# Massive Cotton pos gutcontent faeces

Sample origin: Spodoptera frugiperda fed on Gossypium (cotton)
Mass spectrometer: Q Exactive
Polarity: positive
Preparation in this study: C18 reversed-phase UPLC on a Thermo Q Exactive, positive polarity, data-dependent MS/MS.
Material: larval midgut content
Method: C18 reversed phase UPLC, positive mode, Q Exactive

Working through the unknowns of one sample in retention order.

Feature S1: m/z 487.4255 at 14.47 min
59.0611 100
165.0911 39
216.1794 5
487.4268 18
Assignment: Candidate ion formulas, none certain: C31H55N2O2+ (score 0.85, explains 64%). Top candidate: [M+H]+ of C31H54N2O2. Under C31H55N2O2+: assigned ions: 165.0911 C10H13O2+, 59.0611 C2H7N2+.

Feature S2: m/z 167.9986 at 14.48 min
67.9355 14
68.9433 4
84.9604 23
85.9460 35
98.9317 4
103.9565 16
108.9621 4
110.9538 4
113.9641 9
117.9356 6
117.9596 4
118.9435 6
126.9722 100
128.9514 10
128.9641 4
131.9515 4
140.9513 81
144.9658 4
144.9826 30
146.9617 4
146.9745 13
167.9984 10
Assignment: Likely inorganic or metal-containing ion. (p = 0.80)

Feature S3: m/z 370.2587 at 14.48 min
57.0706 10 C4H9+
71.0828 4
130.0501 8
147.0766 4
149.0964 20 C10H13O+
175.1115 5 C12H15O+
191.1069 14 C12H15O2+
201.1638 12 C15H21+
215.1439 7
219.1012 8
229.1590 43
231.1747 9
233.1185 5
233.1541 6
247.1692 41
249.1852 7 C16H25O2+
257.1532 16
275.1639 100
293.1748 81 C17H25O4+ loss of C3H11NO
307.2267 8 C19H31O3+ loss of CH5NO2
311.1852 89 C17H27O5+ loss of C3H9N
353.2322 15 C20H33O5+ loss of NH3
Assignment: C20H36NO5+; most likely C20H32O5 as [M+NH4]+. No structure assigned. (p = 0.93)

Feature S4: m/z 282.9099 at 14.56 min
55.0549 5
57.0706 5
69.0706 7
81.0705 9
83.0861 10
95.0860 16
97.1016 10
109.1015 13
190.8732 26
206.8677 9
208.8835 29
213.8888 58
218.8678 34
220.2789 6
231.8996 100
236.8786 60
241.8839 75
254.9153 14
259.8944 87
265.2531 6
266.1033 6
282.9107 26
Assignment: Likely inorganic or metal-containing ion. (p = 0.80)

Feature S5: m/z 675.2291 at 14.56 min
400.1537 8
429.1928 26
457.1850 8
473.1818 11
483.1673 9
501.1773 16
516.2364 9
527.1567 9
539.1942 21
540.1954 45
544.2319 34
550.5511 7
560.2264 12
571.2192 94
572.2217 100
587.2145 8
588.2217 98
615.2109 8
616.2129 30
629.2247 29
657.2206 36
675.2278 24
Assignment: Precursor loses H2O to 657.2206, CH2O2 to 629.2247.

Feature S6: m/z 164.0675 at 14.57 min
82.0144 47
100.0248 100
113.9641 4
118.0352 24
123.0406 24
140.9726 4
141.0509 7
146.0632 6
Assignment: Probably not a sample metabolite as such: magnesium adduct ion, MgC6H10N3O+. (p = 0.56)

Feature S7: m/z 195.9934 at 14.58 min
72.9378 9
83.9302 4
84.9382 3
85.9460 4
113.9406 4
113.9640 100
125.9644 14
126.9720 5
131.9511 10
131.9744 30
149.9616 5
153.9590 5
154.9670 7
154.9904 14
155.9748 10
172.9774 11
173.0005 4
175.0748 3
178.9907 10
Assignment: Likely inorganic or metal-containing ion. (p = 0.80)

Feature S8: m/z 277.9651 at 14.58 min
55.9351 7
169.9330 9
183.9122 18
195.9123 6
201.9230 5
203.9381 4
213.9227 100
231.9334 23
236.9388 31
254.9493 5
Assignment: Likely inorganic or metal-containing ion. (p = 0.80)

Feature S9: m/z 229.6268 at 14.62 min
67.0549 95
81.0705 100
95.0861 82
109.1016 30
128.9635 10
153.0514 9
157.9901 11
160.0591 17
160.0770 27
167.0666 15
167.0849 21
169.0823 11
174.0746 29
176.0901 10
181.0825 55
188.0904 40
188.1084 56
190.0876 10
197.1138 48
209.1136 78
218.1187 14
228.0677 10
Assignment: Unassigned.

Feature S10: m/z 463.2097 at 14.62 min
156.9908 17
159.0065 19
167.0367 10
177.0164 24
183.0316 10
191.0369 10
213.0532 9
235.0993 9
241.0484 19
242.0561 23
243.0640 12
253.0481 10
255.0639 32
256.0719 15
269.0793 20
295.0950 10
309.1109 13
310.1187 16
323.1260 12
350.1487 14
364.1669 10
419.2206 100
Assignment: Precursor loses CO2 to 419.2206.

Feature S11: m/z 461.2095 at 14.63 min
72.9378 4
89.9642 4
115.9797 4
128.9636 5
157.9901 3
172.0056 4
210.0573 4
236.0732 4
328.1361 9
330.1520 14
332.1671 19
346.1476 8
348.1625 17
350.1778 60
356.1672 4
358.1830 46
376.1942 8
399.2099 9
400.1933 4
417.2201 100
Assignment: Precursor loses CO2 to 417.2201, C5H7NO3 to 332.1671.

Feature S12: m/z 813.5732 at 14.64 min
67.0550 3
81.0705 5 C6H9+
83.0610 14 C4H7N2+
84.0450 24 C4H6NO+
93.0704 3
95.0862 3
101.0715 11 C4H9N2O+
102.0554 3
107.0861 3
109.1016 3
121.1015 6 C9H13+
129.0661 57 C5H9N2O2+
130.0501 100 C5H8NO3+
135.1170 5 C10H15+
147.0766 61 C5H11N2O3+
243.2106 5
261.2213 21 C18H29O+
390.2640 7
407.2905 20 C23H39N2O4+
Assignment: Likely the lipid FA 18:3 amide of glutamine (C23H38N2O4, [2M+H]+). Another ion of the same compound would help confirm this. (p = 0.80)

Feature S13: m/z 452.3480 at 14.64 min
81.0705 3
83.0610 8 C4H7N2+
84.0451 23 C4H6NO+
93.0703 5 C7H9+
101.0713 11 C4H9N2O+
107.0858 4
121.1016 4 C9H13+
129.0661 62 C5H9N2O2+
130.0502 100 C5H8NO3+
135.1171 4 C10H15+
147.0766 62 C5H11N2O3+
149.1324 4
199.7755 3
243.2110 6 C18H27+
261.2211 21 C16H27N3+•
390.2639 7
407.2906 12 C23H39N2O4+ loss of C2H7N
Assignment: C25H46N3O4+; most likely C25H42N2O4 as [M+NH4]+. No structure assigned. (p = 0.78)

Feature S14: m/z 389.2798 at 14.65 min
67.0550 11 C5H7+
81.0704 17 C6H9+
83.0610 90 C4H7N2+
84.0450 100 C4H6NO+
93.0705 9 C7H9+
95.0861 16 C7H11+
101.0714 33 C4H9N2O+
107.0859 10 C8H11+
109.1016 13 C8H13+
121.1015 11 C9H13+
123.1171 8 C9H15+
129.0661 32 C5H9N2O2+
130.0502 34 C5H8NO3+
135.1169 13 C10H15+
149.1327 9 C11H17+
163.1485 9 C12H19+
173.1324 9 C13H17+
243.2109 17 C18H27+
261.2214 49 C18H29O+
278.2479 13 C18H32NO+
344.2586 12 C22H34NO2+ loss of CH3NO
389.2817 10 C23H37N2O3+ (precursor)
Assignment: Tentatively the lipid FA 18:3 amide of glutamine (C23H38N2O4, [M+H-H2O]+). (p = 0.50)

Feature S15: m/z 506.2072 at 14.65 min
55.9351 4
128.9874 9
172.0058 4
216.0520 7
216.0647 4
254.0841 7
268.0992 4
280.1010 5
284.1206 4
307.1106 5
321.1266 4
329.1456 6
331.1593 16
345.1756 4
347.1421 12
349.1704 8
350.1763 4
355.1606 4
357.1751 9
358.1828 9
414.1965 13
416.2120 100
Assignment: No confident match or formula.

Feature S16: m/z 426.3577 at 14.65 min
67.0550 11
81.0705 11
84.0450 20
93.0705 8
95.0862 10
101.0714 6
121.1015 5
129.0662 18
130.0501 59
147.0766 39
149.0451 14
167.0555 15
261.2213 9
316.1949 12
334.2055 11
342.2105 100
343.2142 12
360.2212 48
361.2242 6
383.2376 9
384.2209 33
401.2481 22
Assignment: Likely siloxane background ion. A better scan would help confirm this. (p = 0.93)

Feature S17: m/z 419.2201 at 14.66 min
67.0549 27 C5H7+
81.0705 24 C6H9+
84.0450 13
93.0704 16 C7H9+
95.0861 21 C7H11+
109.1017 14 C8H13+
130.0501 27
147.0766 24
159.0063 13 C7H4NaO3+
177.0164 16 C7H6NaO4+
241.0481 13 C12H10NaO4+
242.0562 17 C12H11NaO4+•
255.0638 24 C13H12NaO4+
256.0718 12 C13H13NaO4+•
269.0792 17 C14H14NaO4+
295.0947 11 C16H16NaO4+
326.2330 16
327.2354 21
344.2443 11
345.2460 18
386.2734 14
419.2204 100 C25H32NaO4+ (precursor)
Assignment: Ion formula probably C25H32NaO4+. Another ion of the same compound would help confirm this. (p = 0.54)

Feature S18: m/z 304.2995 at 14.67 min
58.0657 5 C3H8N+
66.0201 1
81.0705 1 C6H9+
88.9230 1
91.0548 22 C7H7+
149.1603 1
170.0056 1
180.9387 1
212.2373 24 C14H30N+ loss of C7H8
217.0511 2
217.0618 3
240.9451 1
263.1603 2
267.8064 1
271.3037 1
281.1712 5
287.2368 3
304.2998 100 C21H38N+ (precursor)
Assignment: Composition C21H38N+; not identified further. Class: Benzene and substituted derivatives. A better scan would help confirm this. (p = 0.98)

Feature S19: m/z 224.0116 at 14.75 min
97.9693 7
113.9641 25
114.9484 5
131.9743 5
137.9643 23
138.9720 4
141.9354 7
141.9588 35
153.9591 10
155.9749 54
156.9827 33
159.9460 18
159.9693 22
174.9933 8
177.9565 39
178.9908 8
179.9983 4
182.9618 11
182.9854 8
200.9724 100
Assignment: Likely inorganic or metal-containing ion. (p = 0.80)

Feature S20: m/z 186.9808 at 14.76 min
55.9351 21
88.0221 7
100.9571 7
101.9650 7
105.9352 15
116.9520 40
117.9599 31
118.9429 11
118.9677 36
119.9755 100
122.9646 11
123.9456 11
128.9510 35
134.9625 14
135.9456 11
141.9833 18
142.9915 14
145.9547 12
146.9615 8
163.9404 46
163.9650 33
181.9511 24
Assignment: Likely inorganic or metal-containing ion. (p = 0.80)

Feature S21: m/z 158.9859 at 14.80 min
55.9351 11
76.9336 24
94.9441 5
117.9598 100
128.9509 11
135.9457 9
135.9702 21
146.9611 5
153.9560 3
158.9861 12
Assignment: Likely inorganic or metal-containing ion. (p = 0.80)

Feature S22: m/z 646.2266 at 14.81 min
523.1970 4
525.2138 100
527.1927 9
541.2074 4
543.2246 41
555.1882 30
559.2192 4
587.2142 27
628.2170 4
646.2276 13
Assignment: Candidate ion formulas, none certain: C33H37NNaO11+ (score 0.54, explains 97%). Top candidate: [M+Na]+ of C33H37NO11. Under C33H37NNaO11+: fragment formulas: 555.1882 C29H31O11+, 543.2246 C29H35O10+, 525.2138 C29H33O9+.
